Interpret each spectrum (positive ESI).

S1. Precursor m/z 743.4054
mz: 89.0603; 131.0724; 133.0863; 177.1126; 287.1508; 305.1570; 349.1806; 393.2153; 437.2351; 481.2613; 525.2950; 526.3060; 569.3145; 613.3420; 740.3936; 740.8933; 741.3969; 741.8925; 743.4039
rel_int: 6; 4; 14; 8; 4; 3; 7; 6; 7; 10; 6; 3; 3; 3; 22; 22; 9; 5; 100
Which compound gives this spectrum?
Low-mass fragments fit 133.0863 C6H13O3+, 89.0603 C4H9O2+. Commonly read as 133.0863 (polyethylene glycol unit), 89.0603 (polyethylene glycol unit), though other structures fit. Elutes at 4.0 min.

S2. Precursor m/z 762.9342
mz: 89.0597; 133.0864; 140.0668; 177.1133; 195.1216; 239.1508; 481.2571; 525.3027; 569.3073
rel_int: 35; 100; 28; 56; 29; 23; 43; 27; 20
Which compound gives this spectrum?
Low-mass fragments fit 133.0864 C6H13O3+, 89.0597 C4H9O2+. Commonly read as 133.0864 (polyethylene glycol unit), 89.0597 (polyethylene glycol unit), though other structures fit. Elutes at 4.1 min.

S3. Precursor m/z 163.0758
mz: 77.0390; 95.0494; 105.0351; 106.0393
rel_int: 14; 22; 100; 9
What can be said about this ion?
Ion formula C10H11O2+; adduct and structure open. May be an in-source fragment. Much of the strong signal is not assigned to this ion. Elutes at 4.5 min.

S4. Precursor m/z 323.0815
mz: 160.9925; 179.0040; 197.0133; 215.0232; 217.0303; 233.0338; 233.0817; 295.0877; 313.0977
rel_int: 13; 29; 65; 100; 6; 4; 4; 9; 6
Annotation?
Reads as metal adduct ion. Elutes at 4.6 min.

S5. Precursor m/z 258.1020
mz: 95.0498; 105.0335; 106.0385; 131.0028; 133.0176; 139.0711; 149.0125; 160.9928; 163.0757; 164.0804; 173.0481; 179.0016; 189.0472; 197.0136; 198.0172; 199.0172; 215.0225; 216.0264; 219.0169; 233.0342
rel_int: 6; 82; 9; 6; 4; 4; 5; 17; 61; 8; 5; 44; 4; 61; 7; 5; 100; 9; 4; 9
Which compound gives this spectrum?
Reads as calcium adduct ion (CaC10H20NO4+). Elutes at 4.6 min.

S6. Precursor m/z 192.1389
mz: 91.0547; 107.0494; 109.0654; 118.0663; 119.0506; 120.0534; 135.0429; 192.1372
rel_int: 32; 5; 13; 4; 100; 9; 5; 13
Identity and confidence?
Ion formula C12H18NO+; adduct and structure open. A better scan would help confirm this. Elutes at 4.7 min.

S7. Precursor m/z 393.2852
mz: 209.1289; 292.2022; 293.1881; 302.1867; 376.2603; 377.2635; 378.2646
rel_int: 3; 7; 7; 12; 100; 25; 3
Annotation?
[M+NH4]+ of C21H33N3O3; best candidate, uncertain: CC(C)(C)C(=O)Nc1cc(NC(=O)C(C)(C)C)cc(NC(=O)C(C)(C)C)c1. Class: Benzene and substituted derivatives. Elutes at 5.6 min.
Peak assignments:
- 292.2022 C16H26N3O2+
- 293.1881 C16H25N2O3+
- 376.2603 C21H34N3O3+
Chance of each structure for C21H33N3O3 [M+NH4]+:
- CC(C)(C)C(=O)Nc1cc(NC(=O)C(C)(C)C)cc(NC(=O)C(C)(C)C)c1 0.67
- N-[3,5-bis(2-methylbutanoylamino)phenyl]-2-methylbutanamide, CCC(C)C(=O)Nc1cc(NC(=O)C(C)CC)cc(NC(=O)C(C)CC)c1 0.05
- not listed 0.28

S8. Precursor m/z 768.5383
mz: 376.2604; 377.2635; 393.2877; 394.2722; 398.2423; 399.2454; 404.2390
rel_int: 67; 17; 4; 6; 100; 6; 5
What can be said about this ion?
[2M+NH4]+ of C21H33N3O3; best candidate, uncertain: CC(C)(C)C(=O)Nc1cc(NC(=O)C(C)(C)C)cc(NC(=O)C(C)(C)C)c1. This ion alone may not settle the call. Elutes at 5.6 min.
Peak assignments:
- 376.2604 C21H34N3O3+
- 404.2390 C30H30N+

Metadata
Species: Leptospira
Mass spectrometer: maXis
Study design: Three Leptospira strains were grown in two media, a minimal medium and a medium with vitamin B12, to compare their metabolite profiles. Blanks and standard mixes were run alongside the cultures.
Method: C18 LC-MS/MS positive mode, maXis
Strain: Paris
Medium: minimal medium
Study: Leptospira-media-test
Repository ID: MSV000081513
